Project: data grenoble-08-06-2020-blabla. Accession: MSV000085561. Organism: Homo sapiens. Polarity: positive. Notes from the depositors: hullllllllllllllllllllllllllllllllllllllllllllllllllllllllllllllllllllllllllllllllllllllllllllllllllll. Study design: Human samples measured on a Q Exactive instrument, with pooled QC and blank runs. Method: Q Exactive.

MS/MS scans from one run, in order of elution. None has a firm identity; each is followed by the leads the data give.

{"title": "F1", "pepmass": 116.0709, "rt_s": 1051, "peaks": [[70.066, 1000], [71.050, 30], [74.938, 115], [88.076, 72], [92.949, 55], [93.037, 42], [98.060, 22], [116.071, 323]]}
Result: Likely Proline, O=C(O)C1CCCN1 or a close isomer (C5H9NO2, [M+H]+).
Structure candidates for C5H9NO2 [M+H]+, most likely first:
Proline, O=C(O)C1CCCN1 (0.36)
none of these (0.64)
Peaks:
m/z 116.071 precursor
m/z 88.076 C4H10NO+ (loss of CO)
m/z 70.066 C4H8N+ (loss of CH2O2)

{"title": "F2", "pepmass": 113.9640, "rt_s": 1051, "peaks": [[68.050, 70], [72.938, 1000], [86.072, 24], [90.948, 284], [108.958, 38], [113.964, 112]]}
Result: Probably not a sample metabolite as such: iron adduct ion, FeC2H4NO+.

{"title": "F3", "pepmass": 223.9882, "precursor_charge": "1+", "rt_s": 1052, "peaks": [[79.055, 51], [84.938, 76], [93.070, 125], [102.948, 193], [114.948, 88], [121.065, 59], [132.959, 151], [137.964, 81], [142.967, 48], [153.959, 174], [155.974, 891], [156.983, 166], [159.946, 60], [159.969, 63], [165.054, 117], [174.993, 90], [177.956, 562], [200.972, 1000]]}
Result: Reads as inorganic or metal-containing ion.

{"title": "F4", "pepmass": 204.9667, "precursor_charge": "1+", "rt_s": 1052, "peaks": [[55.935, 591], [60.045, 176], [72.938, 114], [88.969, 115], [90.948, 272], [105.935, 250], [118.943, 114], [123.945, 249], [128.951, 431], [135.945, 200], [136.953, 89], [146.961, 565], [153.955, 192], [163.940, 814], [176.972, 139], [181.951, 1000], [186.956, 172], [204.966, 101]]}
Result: Reads as inorganic or metal-containing ion.

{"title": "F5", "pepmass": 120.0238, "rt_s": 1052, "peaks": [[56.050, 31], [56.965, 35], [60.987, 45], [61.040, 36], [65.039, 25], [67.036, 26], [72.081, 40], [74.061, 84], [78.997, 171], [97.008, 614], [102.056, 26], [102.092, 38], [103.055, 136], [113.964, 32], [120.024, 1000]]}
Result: No confident match or formula.

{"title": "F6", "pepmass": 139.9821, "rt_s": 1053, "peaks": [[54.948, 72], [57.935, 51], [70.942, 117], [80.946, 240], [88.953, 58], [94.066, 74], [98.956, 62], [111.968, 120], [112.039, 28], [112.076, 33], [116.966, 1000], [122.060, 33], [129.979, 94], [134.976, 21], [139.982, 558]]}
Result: Reads as inorganic or metal-containing ion.

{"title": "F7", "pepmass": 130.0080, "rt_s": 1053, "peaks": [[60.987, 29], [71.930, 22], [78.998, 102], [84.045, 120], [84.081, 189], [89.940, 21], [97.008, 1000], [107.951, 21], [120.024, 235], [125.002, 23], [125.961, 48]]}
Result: Probably not a sample metabolite as such: aluminium adduct ion, AlC3H5NO3+.

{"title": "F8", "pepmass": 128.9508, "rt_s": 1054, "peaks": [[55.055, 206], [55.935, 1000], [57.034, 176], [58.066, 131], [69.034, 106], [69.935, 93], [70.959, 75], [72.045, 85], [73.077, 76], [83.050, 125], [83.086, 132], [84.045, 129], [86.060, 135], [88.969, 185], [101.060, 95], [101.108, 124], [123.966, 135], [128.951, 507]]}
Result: Reads as inorganic or metal-containing ion. This scan alone may not settle the call.

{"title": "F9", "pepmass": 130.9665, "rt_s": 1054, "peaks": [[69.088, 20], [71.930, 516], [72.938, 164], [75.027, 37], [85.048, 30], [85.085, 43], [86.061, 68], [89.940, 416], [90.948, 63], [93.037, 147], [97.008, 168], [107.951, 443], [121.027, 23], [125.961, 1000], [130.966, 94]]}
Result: Reads as inorganic or metal-containing ion.

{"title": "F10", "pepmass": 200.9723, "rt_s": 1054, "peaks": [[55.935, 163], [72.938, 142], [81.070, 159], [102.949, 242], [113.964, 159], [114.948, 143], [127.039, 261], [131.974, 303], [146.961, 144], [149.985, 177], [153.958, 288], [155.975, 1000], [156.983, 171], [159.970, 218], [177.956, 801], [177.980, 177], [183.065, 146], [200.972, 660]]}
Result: Reads as inorganic or metal-containing ion.

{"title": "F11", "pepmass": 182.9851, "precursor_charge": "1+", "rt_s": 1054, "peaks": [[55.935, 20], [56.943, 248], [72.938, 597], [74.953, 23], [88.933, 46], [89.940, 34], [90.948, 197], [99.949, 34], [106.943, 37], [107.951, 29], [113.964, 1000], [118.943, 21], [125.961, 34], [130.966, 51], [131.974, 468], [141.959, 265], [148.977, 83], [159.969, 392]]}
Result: Reads as inorganic or metal-containing ion.

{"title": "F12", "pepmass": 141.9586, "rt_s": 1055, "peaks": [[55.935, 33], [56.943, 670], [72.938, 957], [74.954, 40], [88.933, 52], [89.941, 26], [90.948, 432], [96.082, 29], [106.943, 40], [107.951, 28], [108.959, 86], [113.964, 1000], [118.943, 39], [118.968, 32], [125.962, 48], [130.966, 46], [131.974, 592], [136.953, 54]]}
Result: Reads as inorganic or metal-containing ion.

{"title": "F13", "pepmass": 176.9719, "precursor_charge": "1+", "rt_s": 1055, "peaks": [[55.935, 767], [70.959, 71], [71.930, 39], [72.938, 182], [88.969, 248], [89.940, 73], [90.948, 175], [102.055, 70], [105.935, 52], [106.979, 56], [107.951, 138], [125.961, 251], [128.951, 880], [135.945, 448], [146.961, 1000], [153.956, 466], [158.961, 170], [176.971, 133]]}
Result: Reads as inorganic or metal-containing ion.

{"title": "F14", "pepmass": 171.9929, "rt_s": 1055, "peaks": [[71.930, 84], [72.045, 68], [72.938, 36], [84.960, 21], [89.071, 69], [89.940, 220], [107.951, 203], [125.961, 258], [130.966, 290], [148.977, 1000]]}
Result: Reads as inorganic or metal-containing ion.

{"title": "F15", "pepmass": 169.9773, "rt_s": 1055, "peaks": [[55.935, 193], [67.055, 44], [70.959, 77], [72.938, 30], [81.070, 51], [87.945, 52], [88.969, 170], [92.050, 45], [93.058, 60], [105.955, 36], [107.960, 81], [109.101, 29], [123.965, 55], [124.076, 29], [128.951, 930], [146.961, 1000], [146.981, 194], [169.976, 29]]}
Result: Reads as inorganic or metal-containing ion.

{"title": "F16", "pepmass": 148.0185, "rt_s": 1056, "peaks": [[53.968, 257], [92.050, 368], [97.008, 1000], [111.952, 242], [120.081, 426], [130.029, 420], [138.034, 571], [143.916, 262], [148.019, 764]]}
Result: Unassigned.

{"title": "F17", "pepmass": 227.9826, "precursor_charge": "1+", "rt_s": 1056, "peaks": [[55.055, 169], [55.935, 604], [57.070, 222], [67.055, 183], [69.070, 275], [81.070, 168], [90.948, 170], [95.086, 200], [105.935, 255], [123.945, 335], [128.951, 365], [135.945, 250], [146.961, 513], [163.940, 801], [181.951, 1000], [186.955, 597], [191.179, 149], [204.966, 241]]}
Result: Reads as inorganic or metal-containing ion.

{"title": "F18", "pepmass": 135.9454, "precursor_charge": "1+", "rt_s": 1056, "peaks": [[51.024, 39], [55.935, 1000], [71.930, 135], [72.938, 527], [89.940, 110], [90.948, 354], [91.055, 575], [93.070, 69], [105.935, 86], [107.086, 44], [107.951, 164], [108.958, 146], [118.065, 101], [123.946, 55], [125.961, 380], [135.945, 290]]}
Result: Reads as inorganic or metal-containing ion.

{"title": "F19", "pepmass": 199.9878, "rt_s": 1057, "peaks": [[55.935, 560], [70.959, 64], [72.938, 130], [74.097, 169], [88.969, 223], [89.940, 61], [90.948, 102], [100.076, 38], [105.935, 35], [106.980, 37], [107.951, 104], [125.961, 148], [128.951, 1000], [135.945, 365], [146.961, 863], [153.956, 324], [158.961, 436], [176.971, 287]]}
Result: Reads as inorganic or metal-containing ion.

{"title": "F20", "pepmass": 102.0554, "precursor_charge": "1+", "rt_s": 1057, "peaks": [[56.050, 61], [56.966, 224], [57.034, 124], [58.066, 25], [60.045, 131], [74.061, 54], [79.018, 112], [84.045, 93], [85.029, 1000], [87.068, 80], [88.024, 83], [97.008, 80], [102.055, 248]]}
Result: Likely formula C4H7NO2 ([M+H]+, ion C4H8NO2+).
Structure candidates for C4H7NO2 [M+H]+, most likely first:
Acetoacetamide, CC(=O)CC(N)=O (0.17)
none of these (0.83)
Peaks:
m/z 102.055 precursor
m/z 85.029 C4H5O2+ (loss of NH3)
m/z 84.045 C4H6NO+ (loss of H2O)
m/z 74.061 C3H8NO+ (loss of CO)
m/z 60.045 C2H6NO+ (loss of C2H2O)
m/z 57.034 C3H5O+ (loss of CH3NO)
m/z 56.050 C3H6N+ (loss of CH2O2)

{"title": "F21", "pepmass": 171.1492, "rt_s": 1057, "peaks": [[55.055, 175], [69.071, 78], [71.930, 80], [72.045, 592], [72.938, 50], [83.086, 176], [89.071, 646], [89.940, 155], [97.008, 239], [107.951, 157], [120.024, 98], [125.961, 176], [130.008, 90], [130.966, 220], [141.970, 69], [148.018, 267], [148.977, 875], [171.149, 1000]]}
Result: Ion formula probably C9H19N2O+.

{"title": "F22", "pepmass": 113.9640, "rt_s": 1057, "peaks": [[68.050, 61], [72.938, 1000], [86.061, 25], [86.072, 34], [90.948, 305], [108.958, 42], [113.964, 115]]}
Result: Probably not a sample metabolite as such: iron adduct ion, FeC2H4NO+.

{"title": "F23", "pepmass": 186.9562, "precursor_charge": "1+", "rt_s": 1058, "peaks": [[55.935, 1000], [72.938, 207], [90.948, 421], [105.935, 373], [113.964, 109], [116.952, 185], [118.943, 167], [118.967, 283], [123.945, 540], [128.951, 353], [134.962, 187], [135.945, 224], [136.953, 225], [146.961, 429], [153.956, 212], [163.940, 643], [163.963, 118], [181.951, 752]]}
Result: Reads as inorganic or metal-containing ion.

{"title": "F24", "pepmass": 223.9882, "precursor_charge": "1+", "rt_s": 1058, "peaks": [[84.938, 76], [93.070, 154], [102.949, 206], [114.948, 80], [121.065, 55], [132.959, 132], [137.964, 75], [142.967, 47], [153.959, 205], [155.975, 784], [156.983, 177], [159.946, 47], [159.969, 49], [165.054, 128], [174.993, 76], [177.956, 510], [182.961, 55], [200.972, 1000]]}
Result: Reads as inorganic or metal-containing ion.

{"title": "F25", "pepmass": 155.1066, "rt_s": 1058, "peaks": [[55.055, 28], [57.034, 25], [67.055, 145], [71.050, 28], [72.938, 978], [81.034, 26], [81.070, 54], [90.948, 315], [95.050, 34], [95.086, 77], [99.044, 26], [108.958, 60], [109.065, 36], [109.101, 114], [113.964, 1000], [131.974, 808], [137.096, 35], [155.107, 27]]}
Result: Likely formula C9H14O2 ([M+H]+, ion C9H15O2+). Much of the strong signal is not assigned to this ion.
